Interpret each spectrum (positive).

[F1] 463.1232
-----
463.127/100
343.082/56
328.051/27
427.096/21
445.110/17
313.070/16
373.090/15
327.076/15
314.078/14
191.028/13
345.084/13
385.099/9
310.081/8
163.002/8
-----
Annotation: Mass differences fit H2O to 445.110. RT 2.5 min.

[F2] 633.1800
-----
633.182/100 (C28H34NaO15+ precursor)
476.114/24
630.682/16
630.176/16
303.087/12 (C16H15O6+)
395.063/11 (C17H15O11+)
153.017/8 (C7H5O4+)
377.049/7
477.122/7
331.099/6
631.166/6
359.044/5
85.027/4
325.071/4
-----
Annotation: [M+Na]+ of C28H34O15; probably COc1cc(C2CC(=O)c3c(O)cc(OC4OC(CO)C(O)C(O)C4OC4OC(C)C(O)C(O)C4O)cc3O2)ccc1O or a near isomer. Estimated probability 0.79. RT 2.8 min.
Chance of each structure for C28H34O15 [M+Na]+: Hesperidin, COc1ccc(C2CC(=O)c3c(O)cc(OC4OC(COC5OC(C)C(O)C(O)C5O)C(O)C(O)C4O)cc3O2)cc1O 0.30 | Neohesperidin, COc1ccc(C2CC(=O)c3c(O)cc(OC4OC(CO)C(O)C(O)C4OC4OC(C)C(O)C(O)C4O)cc3O2)cc1O 0.09 | Clematin, COc1cc(C2CC(=O)c3c(O)cc(OC4OC(COC5OC(C)C(O)C(O)C5O)C(O)C(O)C4O)cc3O2)ccc1O 0.07 | COc1cc(C2CC(=O)c3c(O)cc(OC4OC(CO)C(O)C(O)C4OC4OC(C)C(O)C(O)C4O)cc3O2)ccc1O 0.05 | COc1ccc(C=CC(=O)c2c(O)cc(OC3OC(CO)C(O)C(O)C3OC3OC(C)C(O)C(O)C3O)cc2O)cc1O 0.04 | not listed 0.45

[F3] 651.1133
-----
337.056/100 (C15H13O9+)
338.053/14
105.031/11 (C5H6NaO+)
217.075/8
461.063/8 (C19H18NaO12+)
165.006/8
187.023/8 (C7H7O6+)
545.055/7
337.121/7
237.871/7
467.470/6
244.043/6
226.983/5
297.064/5
-----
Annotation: Tentative composition C26H28NaO18+. A better scan would help confirm this. Estimated probability 0.76. RT 1.4 min.

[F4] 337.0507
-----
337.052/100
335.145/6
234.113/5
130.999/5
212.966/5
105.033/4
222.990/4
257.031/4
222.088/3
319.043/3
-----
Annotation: Composition C13H14NaO9+; not identified further. Another ion of the same compound would help confirm this. RT 1.4 min.

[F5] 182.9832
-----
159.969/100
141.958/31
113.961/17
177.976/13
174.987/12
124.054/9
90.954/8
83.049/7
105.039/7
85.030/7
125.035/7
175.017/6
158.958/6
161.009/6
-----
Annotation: Reads as inorganic or metal-containing ion. A better scan would help confirm this. Estimated probability 0.73. RT 1.4 min.

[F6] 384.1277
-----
136.074/100 (C8H10NO+)
231.048/93 (C9H11O7+)
145.049/72 (C6H9O4+)
127.039/66 (C6H7O3+)
249.060/53 (C9H13O8+)
384.128/44
85.028/34 (C4H5O2+)
105.019/23 (C3H5O4+)
87.008/23 (C3H3O3+)
159.023/18
106.020/15
128.042/13
189.038/13 (C7H9O6+)
171.032/12
-----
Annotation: Tentative composition C17H22NO9+. Estimated probability 0.52. RT 2.5 min.

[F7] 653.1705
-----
347.076/100 (C17H15O8+)
332.057/51
348.082/51
653.176/30 (C29H33O17+ precursor)
500.536/15
217.049/12 (C12H9O4+)
216.053/10
389.145/10 (C17H25O10+)
127.036/8
448.861/7
607.946/7
207.057/7
407.400/7
560.095/7
-----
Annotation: Likely formula C29H32O17 ([M+H]+, ion C29H33O17+). Estimated probability 0.76. RT 3.0 min.
Chance of each structure for C29H32O17 [M+H]+: COc1cc(-c2oc3c(OC)c(O)cc(O)c3c(=O)c2OC2OC(COC(=O)CC(C)(O)CC(=O)O)C(O)C(O)C2O)ccc1O 0.15 | not listed 0.85

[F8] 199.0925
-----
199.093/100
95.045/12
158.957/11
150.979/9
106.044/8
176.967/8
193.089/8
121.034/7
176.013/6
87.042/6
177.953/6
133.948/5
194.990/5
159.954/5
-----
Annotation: Tentative composition C8H16NaO4+. Another ion of the same compound would help confirm this. RT 2.1 min.

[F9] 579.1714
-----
271.058/100 (C15H11O5+)
433.113/73 (C21H21O10+)
579.170/53 (C27H31O14+ precursor)
272.065/17
434.116/10
177.053/5 (C10H9O3+)
435.117/2
273.059/2
-----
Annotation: [M+H]+ of C27H30O14; a weak lead is Isorhoifolin, CC1OC(OCC2OC(Oc3cc(O)c4c(=O)cc(-c5ccc(O)cc5)oc4c3)C(O)C(O)C2O)C(O)C(O)C1O or something close to it. Estimated probability 0.68. RT 2.7 min.
Chance of each structure for C27H30O14 [M+H]+: Isorhoifolin, CC1OC(OCC2OC(Oc3cc(O)c4c(=O)cc(-c5ccc(O)cc5)oc4c3)C(O)C(O)C2O)C(O)C(O)C1O 0.68 | not listed 0.32

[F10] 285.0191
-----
285.020/100 (C10H10ClN4O2S+ precursor)
156.010/77 (C6H6NO2S+)
157.013/12
108.045/10 (C6H6NO+)
92.045/5
130.020/5
158.009/4
263.063/3
256.074/2
267.003/2
91.051/2
219.062/2
260.107/2
278.032/2
-----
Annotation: Tentatively Sulfaclozine, Nc1ccc(S(=O)(=O)Nc2cncc(Cl)n2)cc1 (C10H9ClN4O2S, [M+H]+). Class: Benzene and substituted derivatives. A better scan would help confirm this. Estimated probability 0.53. RT 2.3 min.
Chance of each structure for C10H9ClN4O2S [M+H]+: Sulfaclozine, Nc1ccc(S(=O)(=O)Nc2cncc(Cl)n2)cc1 0.53 | Sulfachloropyridazine, Nc1ccc(S(=O)(=O)Nc2ccc(Cl)nn2)cc1 0.29 | sulfachlorpyrazine, Nc1ccc(S(=O)(=O)Nc2cnc(Cl)cn2)cc1 0.04 | not listed 0.14

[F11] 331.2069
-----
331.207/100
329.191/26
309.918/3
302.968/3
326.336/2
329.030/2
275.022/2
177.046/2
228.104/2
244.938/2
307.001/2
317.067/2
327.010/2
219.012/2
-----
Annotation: Composition C15H32NaO6+; not identified further. Another ion of the same compound would help confirm this. RT 3.1 min.

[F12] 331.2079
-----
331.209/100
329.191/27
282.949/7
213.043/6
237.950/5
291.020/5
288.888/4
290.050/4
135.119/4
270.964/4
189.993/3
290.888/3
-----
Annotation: Tentative composition C15H32NaO6+. Another ion of the same compound would help confirm this. RT 3.1 min.

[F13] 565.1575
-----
565.155/100 (C26H29O14+ precursor)
313.072/81 (C17H13O6+)
433.115/52 (C21H21O10+)
415.099/35 (C21H19O9+)
283.061/27 (C16H11O5+)
314.073/27
397.096/26 (C14H21O13+)
367.082/16 (C20H15O7+)
295.062/14 (C17H11O5+)
271.058/9 (C15H11O5+)
354.102/9
313.010/8
337.065/8
361.068/8
-----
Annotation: [M+H]+ of C26H28O14; a weak lead is O=c1cc(-c2ccc(O)cc2)oc2c(C3OC(CO)C(O)C(O)C3OC3OC(CO)C(O)C3O)c(O)cc(O)c12 or something close to it. Estimated probability 0.52. RT 2.3 min.
Chance of each structure for C26H28O14 [M+H]+: Isovitexin 2''-O-arabinoside, O=c1cc(-c2ccc(O)cc2)oc2cc(O)c(C3OC(CO)C(O)C(O)C3OC3OCC(O)C(O)C3O)c(O)c12 0.10 | O=c1cc(-c2ccc(O)cc2)oc2c(C3OC(CO)C(O)C(O)C3OC3OCC(O)C(O)C3O)c(O)cc(O)c12 0.06 | O=c1cc(-c2ccc(O)cc2)oc2c(C3OC(CO)C(O)C(O)C3OC3OC(CO)C(O)C3O)c(O)cc(O)c12 0.04 | not listed 0.80

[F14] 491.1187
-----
177.054/100 (C10H9O3+)
145.029/14 (C9H5O2+)
178.056/11
399.183/5
105.034/4
133.968/4
292.856/3
407.196/3
491.122/3 (C23H23O12+ precursor)
429.876/3
473.133/3
312.141/3
164.043/2
263.057/2
-----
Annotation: Tentative composition C23H23O12+. A better scan would help confirm this. Estimated probability 0.82. RT 2.9 min.

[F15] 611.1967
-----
303.084/100 (C16H15O6+)
301.069/89 (C16H13O6+)
463.122/46 (C22H23O11+)
609.181/42
465.134/34 (C22H25O11+)
449.140/22 (C22H25O10+)
302.075/18
304.087/17
286.044/14
129.054/13 (C6H9O3+)
464.126/13
431.133/12 (C22H23O9+)
85.029/10 (C4H5O2+)
147.061/10
-----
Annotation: [M+H]+ of C28H34O15; probably Hesperidin, COc1ccc(C2CC(=O)c3c(O)cc(OC4OC(COC5OC(C)C(O)C(O)C5O)C(O)C(O)C4O)cc3O2)cc1O or a near isomer. Estimated probability 0.82. RT 2.8 min.
Chance of each structure for C28H34O15 [M+H]+: Hesperidin, COc1ccc(C2CC(=O)c3c(O)cc(OC4OC(COC5OC(C)C(O)C(O)C5O)C(O)C(O)C4O)cc3O2)cc1O 0.35 | Neohesperidin, COc1ccc(C2CC(=O)c3c(O)cc(OC4OC(CO)C(O)C(O)C4OC4OC(C)C(O)C(O)C4O)cc3O2)cc1O 0.04 | Clematin, COc1cc(C2CC(=O)c3c(O)cc(OC4OC(COC5OC(C)C(O)C(O)C5O)C(O)C(O)C4O)cc3O2)ccc1O 0.04 | COc1ccc(C=CC(=O)c2c(O)cc(OC3OC(CO)C(O)C(O)C3OC3OC(C)C(O)C(O)C3O)cc2O)cc1O 0.04 | not listed 0.53

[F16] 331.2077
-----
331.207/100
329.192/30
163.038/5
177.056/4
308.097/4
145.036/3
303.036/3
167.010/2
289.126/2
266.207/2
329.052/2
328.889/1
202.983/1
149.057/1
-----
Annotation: Tentative composition C15H32NaO6+. Another ion of the same compound would help confirm this. RT 3.0 min.

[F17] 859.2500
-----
303.087/100 (C16H15O6+)
85.028/25 (C4H5O2+)
177.055/20 (C10H9O3+)
533.127/15 (C25H25O13+)
261.010/14 (C5H9O12+)
282.010/14
195.030/14 (C9H7O5+)
446.070/14
461.136/13 (C30H21O5+)
747.474/13
465.139/12
245.034/12
575.085/12 (C22H23O18+)
145.046/11
-----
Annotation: Tentative composition C37H47O23+. A better scan would help confirm this. Estimated probability 0.81. RT 2.5 min.

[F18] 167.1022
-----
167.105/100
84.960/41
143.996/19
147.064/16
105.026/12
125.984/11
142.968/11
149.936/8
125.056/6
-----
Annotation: Tentative composition C6H11N6+. A better scan would help confirm this. RT 2.0 min.

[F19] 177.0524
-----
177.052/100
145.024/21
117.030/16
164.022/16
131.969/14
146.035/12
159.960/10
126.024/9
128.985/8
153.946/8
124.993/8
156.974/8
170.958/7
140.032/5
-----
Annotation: Tentative composition C8H10NaO3+. Possibly formed in the source. RT 2.9 min.

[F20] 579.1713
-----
271.058/100 (C15H11O5+)
433.115/27 (C21H21O10+)
272.062/17
579.172/10 (C27H31O14+ precursor)
177.053/9 (C10H9O3+)
410.063/6
209.015/6
393.099/6 (C15H21O12+)
203.058/5
271.016/5
178.056/4
446.056/4
489.136/4 (C24H25O11+ loss of C3H6O3)
475.935/4
-----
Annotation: [M+H]+ of C27H30O14; a weak lead is Isorhoifolin, CC1OC(OCC2OC(Oc3cc(O)c4c(=O)cc(-c5ccc(O)cc5)oc4c3)C(O)C(O)C2O)C(O)C(O)C1O or something close to it. Estimated probability 0.64. RT 2.7 min.
Chance of each structure for C27H30O14 [M+H]+: Isorhoifolin, CC1OC(OCC2OC(Oc3cc(O)c4c(=O)cc(-c5ccc(O)cc5)oc4c3)C(O)C(O)C2O)C(O)C(O)C1O 0.64 | not listed 0.36

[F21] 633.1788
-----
633.176/100
476.112/18
630.171/17
630.676/15
303.086/13 (C16H15O6+)
331.102/13 (C14H19O9+)
177.051/12 (C8H10NaO3+)
153.017/10 (C7H5O4+)
631.169/8
483.107/7
359.037/6
377.054/5
395.062/4 (C17H15O11+)
304.086/4
-----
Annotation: [M+Na]+ of C28H34O15; probably COc1cc(C2CC(=O)c3c(O)cc(OC4OC(CO)C(O)C(O)C4OC4OC(C)C(O)C(O)C4O)cc3O2)ccc1O or a near isomer. Estimated probability 0.79. RT 2.8 min.
Chance of each structure for C28H34O15 [M+Na]+: Hesperidin, COc1ccc(C2CC(=O)c3c(O)cc(OC4OC(COC5OC(C)C(O)C(O)C5O)C(O)C(O)C4O)cc3O2)cc1O 0.30 | Neohesperidin, COc1ccc(C2CC(=O)c3c(O)cc(OC4OC(CO)C(O)C(O)C4OC4OC(C)C(O)C(O)C4O)cc3O2)cc1O 0.09 | Clematin, COc1cc(C2CC(=O)c3c(O)cc(OC4OC(COC5OC(C)C(O)C(O)C5O)C(O)C(O)C4O)cc3O2)ccc1O 0.07 | COc1cc(C2CC(=O)c3c(O)cc(OC4OC(CO)C(O)C(O)C4OC4OC(C)C(O)C(O)C4O)cc3O2)ccc1O 0.05 | COc1ccc(C=CC(=O)c2c(O)cc(OC3OC(CO)C(O)C(O)C3OC3OC(C)C(O)C(O)C3O)cc2O)cc1O 0.04 | not listed 0.45

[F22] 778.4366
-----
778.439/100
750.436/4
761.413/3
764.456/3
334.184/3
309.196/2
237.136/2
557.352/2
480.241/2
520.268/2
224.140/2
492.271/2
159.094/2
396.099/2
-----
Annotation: Tentative composition C32H69NNaO18+. Another ion of the same compound would help confirm this. RT 3.0 min.

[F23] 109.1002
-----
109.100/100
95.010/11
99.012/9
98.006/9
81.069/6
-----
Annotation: Composition C8H13+; not identified further. A better scan would help confirm this. RT 2.2 min.

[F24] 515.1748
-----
393.099/100 (C15H21O12+)
375.092/76 (C15H19O11+)
127.037/57 (C6H7O3+)
291.070/29 (C11H15O9+)
513.096/27
231.047/26 (C9H11O7+)
229.068/19 (C10H13O6+)
357.076/16
145.049/14 (C6H9O4+)
213.040/12 (C9H9O6+)
394.105/12
103.039/11 (C4H7O3+)
177.054/10 (C10H9O3+)
199.033/10
-----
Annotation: Likely formula C23H30O13 ([M+H]+, ion C23H31O13+). Estimated probability 0.75. RT 3.1 min.

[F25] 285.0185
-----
156.011/100 (C6H6NO2S+)
285.020/76 (C10H10ClN4O2S+ precursor)
108.042/24
107.010/9
157.015/8
245.044/8
96.031/7
125.131/7
242.103/7
162.971/6 (C4H4ClN2OS+)
92.043/6
243.046/6
283.142/6
258.049/5
-----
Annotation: [M+H]+ of C10H9ClN4O2S; a weak lead is Sulfaclozine, Nc1ccc(S(=O)(=O)Nc2cncc(Cl)n2)cc1 or something close to it. Estimated probability 0.58. RT 2.2 min.
Chance of each structure for C10H9ClN4O2S [M+H]+: Sulfachloropyridazine, Nc1ccc(S(=O)(=O)Nc2ccc(Cl)nn2)cc1 0.30 | Sulfaclozine, Nc1ccc(S(=O)(=O)Nc2cncc(Cl)n2)cc1 0.21 | not listed 0.49

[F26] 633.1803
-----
633.180/100
303.087/16 (C16H15O6+)
476.116/16
630.674/13
630.169/11
377.057/8 (C10H17O15+)
153.016/7 (C5H6NaO4+)
395.060/7
177.053/5 (C10H9O3+)
359.042/5
304.091/5
331.096/4
631.179/4
129.052/3 (C4H10NaO3+)
-----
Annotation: [M+Na]+ of C28H34O15; probably COc1cc(C2CC(=O)c3c(O)cc(OC4OC(CO)C(O)C(O)C4OC4OC(C)C(O)C(O)C4O)cc3O2)ccc1O or a near isomer. Estimated probability 0.79. RT 2.8 min.
Chance of each structure for C28H34O15 [M+Na]+: Hesperidin, COc1ccc(C2CC(=O)c3c(O)cc(OC4OC(COC5OC(C)C(O)C(O)C5O)C(O)C(O)C4O)cc3O2)cc1O 0.30 | Neohesperidin, COc1ccc(C2CC(=O)c3c(O)cc(OC4OC(CO)C(O)C(O)C4OC4OC(C)C(O)C(O)C4O)cc3O2)cc1O 0.09 | Clematin, COc1cc(C2CC(=O)c3c(O)cc(OC4OC(COC5OC(C)C(O)C(O)C5O)C(O)C(O)C4O)cc3O2)ccc1O 0.07 | COc1cc(C2CC(=O)c3c(O)cc(OC4OC(CO)C(O)C(O)C4OC4OC(C)C(O)C(O)C4O)cc3O2)ccc1O 0.05 | COc1ccc(C=CC(=O)c2c(O)cc(OC3OC(CO)C(O)C(O)C3OC3OC(C)C(O)C(O)C3O)cc2O)cc1O 0.04 | not listed 0.45

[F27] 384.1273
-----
136.073/100
145.045/77
127.036/71
231.051/66
85.028/63 (C4H5O2+)
384.126/53 (C17H22NO9+ precursor)
99.045/41 (C5H7O2+)
105.018/41 (C3H5O4+)
249.053/31 (C16H9O3+)
159.028/25 (C6H7O5+)
189.034/19
177.044/17
81.032/15
137.070/10
-----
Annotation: Composition C17H22NO9+; not identified further. A better scan would help confirm this. Estimated probability 0.95. RT 2.5 min.

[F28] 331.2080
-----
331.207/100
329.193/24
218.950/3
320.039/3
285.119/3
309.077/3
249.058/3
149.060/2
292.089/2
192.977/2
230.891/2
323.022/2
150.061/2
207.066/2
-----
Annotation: Tentative composition C15H32NaO6+. Another ion of the same compound would help confirm this. RT 3.0 min.

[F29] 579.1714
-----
271.059/100 (C15H11O5+)
433.114/61 (C21H21O10+)
579.171/40 (C27H31O14+ precursor)
272.062/17
434.112/11
177.054/3
273.062/2
-----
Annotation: [M+H]+ of C27H30O14; a weak lead is Isorhoifolin, CC1OC(OCC2OC(Oc3cc(O)c4c(=O)cc(-c5ccc(O)cc5)oc4c3)C(O)C(O)C2O)C(O)C(O)C1O or something close to it. Estimated probability 0.68. RT 2.7 min.
Chance of each structure for C27H30O14 [M+H]+: Isorhoifolin, CC1OC(OCC2OC(Oc3cc(O)c4c(=O)cc(-c5ccc(O)cc5)oc4c3)C(O)C(O)C2O)C(O)C(O)C1O 0.68 | not listed 0.32

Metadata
Source: Citrus sinensis
Mass spectrometer: maXis 4G
Study design: Leaf tissues from one branch of a Bridal Sachet sweet orange plant were sampled for a 3D leaf metabolite mapping experiment. Healthy and HLB (citrus greening)-infected plants were sampled.
Material: leaf
Extract: ethanol (100%)
Title: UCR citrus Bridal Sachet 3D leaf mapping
